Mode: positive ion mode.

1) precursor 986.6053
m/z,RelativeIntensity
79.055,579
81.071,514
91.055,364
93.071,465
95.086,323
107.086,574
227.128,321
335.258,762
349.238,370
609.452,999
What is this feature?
Small ions: 107.086 C8H11+, 95.086 C7H11+, 93.071 C7H9+, 91.055 C7H7+. Collision energy 27.5.

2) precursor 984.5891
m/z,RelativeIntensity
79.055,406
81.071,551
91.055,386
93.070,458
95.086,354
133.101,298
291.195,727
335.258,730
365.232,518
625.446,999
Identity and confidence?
Small ions: 133.101 C10H13+, 95.086 C7H11+, 93.070 C7H9+, 91.055 C7H7+. Collision energy 27.5.

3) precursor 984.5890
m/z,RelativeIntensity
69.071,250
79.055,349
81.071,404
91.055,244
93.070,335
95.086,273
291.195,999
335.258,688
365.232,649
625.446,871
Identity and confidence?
Small ions: 95.086 C7H11+, 93.070 C7H9+, 91.055 C7H7+. Collision energy 27.5.

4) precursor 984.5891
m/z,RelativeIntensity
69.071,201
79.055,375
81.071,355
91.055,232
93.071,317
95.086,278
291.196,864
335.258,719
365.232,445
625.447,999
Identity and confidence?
Small ions: 95.086 C7H11+, 93.071 C7H9+, 91.055 C7H7+. Collision energy 27.5.

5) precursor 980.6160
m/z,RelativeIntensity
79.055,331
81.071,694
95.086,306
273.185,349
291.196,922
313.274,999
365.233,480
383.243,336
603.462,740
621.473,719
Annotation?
Small ions: 95.086 C7H11+. Collision energy 27.5.

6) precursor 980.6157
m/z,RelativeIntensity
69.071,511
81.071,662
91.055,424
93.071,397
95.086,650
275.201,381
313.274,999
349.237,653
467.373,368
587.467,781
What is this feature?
Small ions: 95.086 C7H11+, 93.071 C7H9+, 91.055 C7H7+. Collision energy 27.5.

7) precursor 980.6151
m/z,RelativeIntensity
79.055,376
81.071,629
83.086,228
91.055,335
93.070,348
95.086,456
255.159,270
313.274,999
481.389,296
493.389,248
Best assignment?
Small ions: 95.086 C7H11+, 93.070 C7H9+, 91.055 C7H7+. Collision energy 27.5.

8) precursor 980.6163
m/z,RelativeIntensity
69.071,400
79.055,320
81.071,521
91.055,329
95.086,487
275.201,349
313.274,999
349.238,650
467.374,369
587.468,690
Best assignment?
Small ions: 95.086 C7H11+, 91.055 C7H7+. Collision energy 27.5.

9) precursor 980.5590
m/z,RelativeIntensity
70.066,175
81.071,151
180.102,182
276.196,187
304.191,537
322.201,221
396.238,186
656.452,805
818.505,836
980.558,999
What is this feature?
Precursor loses C6H10O5 to 818.505, C12H20O10 to 656.452. Collision energy 27.5.

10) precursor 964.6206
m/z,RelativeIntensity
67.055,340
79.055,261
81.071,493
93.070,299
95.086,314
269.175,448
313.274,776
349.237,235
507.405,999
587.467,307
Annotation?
Small ions: 95.086 C7H11+, 93.070 C7H9+. Collision energy 27.5.

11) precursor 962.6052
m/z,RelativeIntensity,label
67.055,210,C5H7+
69.071,189,C5H9+
79.055,156,C6H7+
81.071,198,C6H9+
95.086,167,C7H11+
223.133,160,C13H19O3+
291.196,856,C18H27O3+
313.274,701,C19H37O3+
365.232,624,C21H33O5+
603.462,999,C37H63O6+
What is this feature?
Ion formula probably C49H88NO17+. Estimated probability 0.56. Collision energy 27.5.

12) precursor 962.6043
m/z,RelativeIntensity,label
67.055,310,C5H7+
81.071,366,C6H9+
91.055,314,C7H7+
105.070,293,C8H9+
109.102,303,C8H13+
133.101,396,C10H13+
253.144,999,C14H21O4+
313.274,469,C19H37O3+
365.233,297,C21H33O5+
603.462,777,C37H63O6+
Identity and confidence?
Ion formula probably C49H88NO17+. Estimated probability 0.59. Collision energy 27.5.

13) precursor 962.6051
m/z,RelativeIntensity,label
67.055,355,C5H7+
81.071,444,C6H9+
91.055,340,C7H7+
109.102,319,C8H13+
133.101,414,C10H13+
253.144,679,C14H21O4+
291.196,317,C18H27O3+
313.274,579,C19H37O3+
365.232,420,C21H33O5+
603.462,999,C37H63O6+
Which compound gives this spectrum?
Ion formula probably C49H88NO17+. Estimated probability 0.59. Collision energy 27.5.

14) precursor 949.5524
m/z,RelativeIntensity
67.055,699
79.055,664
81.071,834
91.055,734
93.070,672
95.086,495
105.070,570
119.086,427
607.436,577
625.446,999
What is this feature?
Precursor loses C12H20O10 to 625.446. Small ions: 119.086 C9H11+, 105.070 C8H9+, 95.086 C7H11+, 93.070 C7H9+, 91.055 C7H7+. Collision energy 27.5.

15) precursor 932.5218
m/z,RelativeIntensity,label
67.055,627,C5H7+
79.055,819,C6H7+
81.071,582,C6H9+
91.055,563,C7H7+
93.070,737,C7H9+
95.086,360,C7H11+
105.070,478,C8H9+
281.175,605,C16H25O4+
475.306,999,C28H43O6+
555.369,440,C34H51O6+
Identity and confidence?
Ion C46H78NO18+, likely [M+NH4]+ of C46H74O18; structure open. Estimated probability 0.76. Collision energy 27.5.

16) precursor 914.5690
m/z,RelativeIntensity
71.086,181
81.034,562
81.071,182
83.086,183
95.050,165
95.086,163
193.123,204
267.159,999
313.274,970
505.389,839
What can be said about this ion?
Small ions: 95.086 C7H11+, 95.050 C6H7O+. Collision energy 27.5.

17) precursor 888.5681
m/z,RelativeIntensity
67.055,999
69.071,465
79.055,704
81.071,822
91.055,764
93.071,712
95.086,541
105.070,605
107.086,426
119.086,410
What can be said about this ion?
Small ions: 119.086 C9H11+, 107.086 C8H11+, 105.070 C8H9+, 95.086 C7H11+, 93.071 C7H9+, 91.055 C7H7+. Collision energy 27.5.

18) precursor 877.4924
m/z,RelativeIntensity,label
67.055,58,C5H7+
79.055,57,C6H7+
85.029,68,C4H5O2+
93.070,65,C7H9+
301.090,76,C11H18NaO8+
541.228,69,
551.283,119,C27H44NaO10+
749.411,136,
791.419,303,C40H64NaO14+ loss of C5H10O
877.498,999,precursor
Identity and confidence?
Ion formula probably C45H74NaO15+. Estimated probability 0.56. Collision energy 27.5.

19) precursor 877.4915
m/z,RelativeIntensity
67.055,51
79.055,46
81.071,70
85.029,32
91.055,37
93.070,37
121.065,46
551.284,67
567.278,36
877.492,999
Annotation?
Small ions: 121.065 C8H9O+, 93.070 C7H9+. Collision energy 27.5.

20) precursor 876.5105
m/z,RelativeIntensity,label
91.055,388,C7H7+
164.071,351,C9H10NO2+
177.078,377,C10H11NO2+•
274.180,378,C17H24NO2+
302.175,461,C18H24NO3+
652.421,766,C39H58NO7+
696.447,470,C41H62NO8+
814.473,799,C45H68NO12+ loss of C2H6O2
858.500,999,C47H72NO13+ loss of H2O
876.511,407,precursor
Which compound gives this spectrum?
Ion formula probably C47H74NO14+. Estimated probability 0.72. Collision energy 27.5.
Candidates for C47H73NO14 [M+H]+, with the chance of each: CCOC(C)OC1CCC(C)(OC(C)OCC)C(Oc2ccc([N+](=O)[O-])cc2)C=CC(C)C(C(C)=CC=CC(C)CC2OC2C(C)C(CC)OC(C)OCC)OC(=O)C1C(=O)O 0.10; CCOC(C)OC1CCC(C)(OC(C)OCC)C(OC(=O)Oc2ccc([N+](=O)[O-])cc2)C=CC(C)C(C(C)=CC=CC(C)CC2OC2C(C)C(CC)OC(C)OCC)OC(=O)C1 0.04; CCOC(C)OC1CCC(C)(OC(C)OCC)C(C(=O)OOc2ccc([N+](=O)[O-])cc2)=CCC(C)C(C(C)=CC=CC(C)CC2OC2C(C)C(CC)OC(C)OCC)OC(=O)C1 0.03; not listed 0.83

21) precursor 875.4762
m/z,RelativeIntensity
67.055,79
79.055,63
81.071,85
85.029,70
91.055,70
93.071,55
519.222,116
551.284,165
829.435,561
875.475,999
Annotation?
Precursor loses C2H6O to 829.435. Small ions: 93.071 C7H9+, 91.055 C7H7+. Collision energy 27.5.

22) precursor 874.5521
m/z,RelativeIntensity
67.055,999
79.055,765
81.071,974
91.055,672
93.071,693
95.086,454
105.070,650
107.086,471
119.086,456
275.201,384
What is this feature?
Small ions: 119.086 C9H11+, 107.086 C8H11+, 105.070 C8H9+, 95.086 C7H11+, 93.071 C7H9+. Collision energy 27.5.

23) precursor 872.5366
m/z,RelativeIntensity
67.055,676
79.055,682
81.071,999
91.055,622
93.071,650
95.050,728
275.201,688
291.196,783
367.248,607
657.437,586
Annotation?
Small ions: 95.050 C6H7O+, 93.071 C7H9+, 91.055 C7H7+. Collision energy 27.5.

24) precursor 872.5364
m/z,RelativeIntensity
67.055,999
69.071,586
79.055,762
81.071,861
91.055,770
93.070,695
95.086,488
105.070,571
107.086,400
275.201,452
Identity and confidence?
Small ions: 107.086 C8H11+, 105.070 C8H9+, 95.086 C7H11+, 93.070 C7H9+, 91.055 C7H7+. Collision energy 27.5.

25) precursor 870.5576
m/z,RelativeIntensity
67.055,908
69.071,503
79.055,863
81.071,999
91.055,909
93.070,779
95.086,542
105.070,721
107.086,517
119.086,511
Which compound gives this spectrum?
Small ions: 119.086 C9H11+, 107.086 C8H11+, 105.070 C8H9+, 95.086 C7H11+, 93.070 C7H9+, 91.055 C7H7+. Collision energy 27.5.

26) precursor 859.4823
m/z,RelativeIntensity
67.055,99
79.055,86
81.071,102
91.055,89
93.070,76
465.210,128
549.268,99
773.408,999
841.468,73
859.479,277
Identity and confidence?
Small ions: 93.070 C7H9+, 91.055 C7H7+. Collision energy 27.5.

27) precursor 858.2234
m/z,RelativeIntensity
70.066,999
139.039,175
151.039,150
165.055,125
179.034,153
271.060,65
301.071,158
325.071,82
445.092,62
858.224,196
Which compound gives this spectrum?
Small ions: 139.039 C7H7O3+. Collision energy 27.5.

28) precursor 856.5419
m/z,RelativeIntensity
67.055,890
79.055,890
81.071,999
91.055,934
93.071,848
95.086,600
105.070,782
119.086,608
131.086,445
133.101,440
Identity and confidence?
Small ions: 133.101 C10H13+, 131.086 C10H11+, 119.086 C9H11+, 105.070 C8H9+, 95.086 C7H11+, 93.071 C7H9+. Collision energy 27.5.

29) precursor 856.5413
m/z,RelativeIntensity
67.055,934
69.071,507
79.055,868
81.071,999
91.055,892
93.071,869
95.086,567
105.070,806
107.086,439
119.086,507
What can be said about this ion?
Small ions: 119.086 C9H11+, 107.086 C8H11+, 105.070 C8H9+, 95.086 C7H11+, 91.055 C7H7+. Collision energy 27.5.

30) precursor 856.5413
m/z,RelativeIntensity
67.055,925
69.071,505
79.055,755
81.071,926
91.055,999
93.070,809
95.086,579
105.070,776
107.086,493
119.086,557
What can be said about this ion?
Small ions: 119.086 C9H11+, 107.086 C8H11+, 105.070 C8H9+, 95.086 C7H11+, 93.070 C7H9+, 91.055 C7H7+. Collision energy 27.5.

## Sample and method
Source given for the study: Calliandra haematocephala
Mass spectrometer: Q Exactive
Study: Reference metabolome of Calliandra haematocephala, several tissues, redundant spectra removed
